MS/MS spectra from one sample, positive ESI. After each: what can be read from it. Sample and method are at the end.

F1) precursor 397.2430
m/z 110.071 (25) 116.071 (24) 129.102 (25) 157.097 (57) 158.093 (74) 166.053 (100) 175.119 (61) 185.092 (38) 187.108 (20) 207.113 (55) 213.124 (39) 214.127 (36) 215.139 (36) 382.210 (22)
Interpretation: Fragments with one fitting formula: 158.093 C6H12N3O2+, 157.097 C7H13N2O2+, 116.071 C5H10NO2+, 110.071 C5H8N3+. No confident formula. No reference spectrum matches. Observed at 53 s.

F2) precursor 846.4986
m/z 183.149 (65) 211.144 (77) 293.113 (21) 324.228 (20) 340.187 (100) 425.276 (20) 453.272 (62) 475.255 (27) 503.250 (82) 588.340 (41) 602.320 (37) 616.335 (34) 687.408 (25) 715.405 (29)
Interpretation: No confident formula. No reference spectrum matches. Observed at 239 s.

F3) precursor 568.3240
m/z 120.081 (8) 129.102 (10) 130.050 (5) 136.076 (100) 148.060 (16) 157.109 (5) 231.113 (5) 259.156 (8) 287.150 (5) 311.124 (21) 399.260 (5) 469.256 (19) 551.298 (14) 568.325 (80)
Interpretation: Likely formula C29H41N7O5 ([M+H]+, ion C29H42N7O5+). Observed at 180 s.
Structure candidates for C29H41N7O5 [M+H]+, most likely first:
  17% CC(C)C(NC(=O)C(Cc1ccccc1)NC(=O)C(Cc1ccccc1)NC(=O)C(N)CCCNC(=N)N)C(=O)O (in silico)
  83% something else
Peak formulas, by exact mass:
  130.050: C5H8NO3+
  136.076: C8H10NO+
  148.060: C5H10NO4+
  157.109: C6H13N4O+
  231.113: C13H15N2O2+
  259.156: C14H19N4O+
  287.150: C15H19N4O2+
  311.124: C12H17N5O5+•
  399.260: C19H35N4O5+
  469.256: C24H33N6O4+ (C5H9NO lost)
  551.298: C29H39N6O5+ (NH3 lost)
  568.325: precursor

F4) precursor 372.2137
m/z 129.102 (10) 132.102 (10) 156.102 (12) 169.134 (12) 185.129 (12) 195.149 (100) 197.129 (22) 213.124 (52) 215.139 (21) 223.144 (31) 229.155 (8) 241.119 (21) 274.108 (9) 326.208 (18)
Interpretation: Likely formula C17H29N3O6 ([M+H]+, ion C17H30N3O6+). Observed at 189 s.
Peak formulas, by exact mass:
  132.102: C6H14NO2+
  156.102: C8H14NO2+
  169.134: C9H17N2O+
  185.129: C9H17N2O2+
  195.149: C11H19N2O+
  197.129: C10H17N2O2+
  213.124: C10H17N2O3+
  215.139: C10H19N2O3+
  223.144: C12H19N2O2+
  229.155: C11H21N2O3+
  241.119: C11H17N2O4+
  326.208: C16H28N3O4+ (CH2O2 lost)

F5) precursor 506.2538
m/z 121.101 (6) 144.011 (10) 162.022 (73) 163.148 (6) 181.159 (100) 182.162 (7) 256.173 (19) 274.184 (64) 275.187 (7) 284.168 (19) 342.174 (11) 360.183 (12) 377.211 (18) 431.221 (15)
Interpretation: Precursor loses C2H5NO2 to 431.221, C5H7NO3 to 377.211. Fragments with one fitting formula: 163.148 C12H19+, 121.101 C9H13+. Formula candidates: C22H40N3O8S+ (score 0.18, explains 91%). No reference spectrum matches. Observed at 314 s.

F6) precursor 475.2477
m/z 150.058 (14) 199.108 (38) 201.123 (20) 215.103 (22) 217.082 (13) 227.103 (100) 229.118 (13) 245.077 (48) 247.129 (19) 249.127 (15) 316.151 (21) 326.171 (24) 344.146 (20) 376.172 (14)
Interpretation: Formula candidates: C22H39N2O7S+ (score 0.45, explains 100%). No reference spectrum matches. Observed at 106 s.

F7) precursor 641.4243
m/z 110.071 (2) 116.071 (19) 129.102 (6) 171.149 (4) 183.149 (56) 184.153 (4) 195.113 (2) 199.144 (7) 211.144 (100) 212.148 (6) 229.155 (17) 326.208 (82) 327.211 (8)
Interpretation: Fragments with one fitting formula: 116.071 C5H10NO2+. No confident formula. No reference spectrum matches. Observed at 98 s.

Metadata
Sample origin: Pseudomonas sp. OV529
Mass spectrometer: Q Exactive
Method: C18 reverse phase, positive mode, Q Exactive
Strain: Pseudomonas sp. OV529
Material: culture supernatant
Extract: methanol-water (1:1)
Medium: R2A
Data set: Populus trees 153 microbial isolates
Keywords: Populus tree, Plant-microbiome
Repository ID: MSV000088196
